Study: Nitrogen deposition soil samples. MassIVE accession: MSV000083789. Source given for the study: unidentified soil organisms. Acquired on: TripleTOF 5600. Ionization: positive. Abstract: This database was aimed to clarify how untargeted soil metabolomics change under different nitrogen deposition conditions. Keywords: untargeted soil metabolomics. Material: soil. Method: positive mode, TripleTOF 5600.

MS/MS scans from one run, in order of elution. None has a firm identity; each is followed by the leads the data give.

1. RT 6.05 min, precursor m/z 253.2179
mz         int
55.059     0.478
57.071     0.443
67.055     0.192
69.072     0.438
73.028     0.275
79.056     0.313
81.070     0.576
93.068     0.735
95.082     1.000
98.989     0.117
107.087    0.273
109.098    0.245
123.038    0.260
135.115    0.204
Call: Ion formula C16H29O2+; adduct and structure open. This scan alone may not settle the call. Much of the strong signal is not assigned to this ion.

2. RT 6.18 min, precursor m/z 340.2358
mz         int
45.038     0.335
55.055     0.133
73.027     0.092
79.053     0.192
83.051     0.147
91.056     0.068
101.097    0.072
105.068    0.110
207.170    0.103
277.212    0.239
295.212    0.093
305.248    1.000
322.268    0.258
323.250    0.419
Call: Low-mass fragments fit 101.097 C6H13O+, 73.027 C3H5O2+, 55.055 C4H7+.

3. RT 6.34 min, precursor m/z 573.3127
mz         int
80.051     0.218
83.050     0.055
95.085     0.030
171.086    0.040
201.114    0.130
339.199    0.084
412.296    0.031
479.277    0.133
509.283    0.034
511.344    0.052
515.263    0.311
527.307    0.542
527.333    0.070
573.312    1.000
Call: Mass differences fit CH2O2 to 527.307. Low-mass fragments fit 171.086 C6H11N4O2+, 95.085 C7H11+, 83.050 C5H7O+, 80.051 C5H6N+. Tentative formulas, best first: C26H45N4O10+ (score 0.20, explains 88%); C27H49N4O5S2+ (score 0.09, explains 94%).
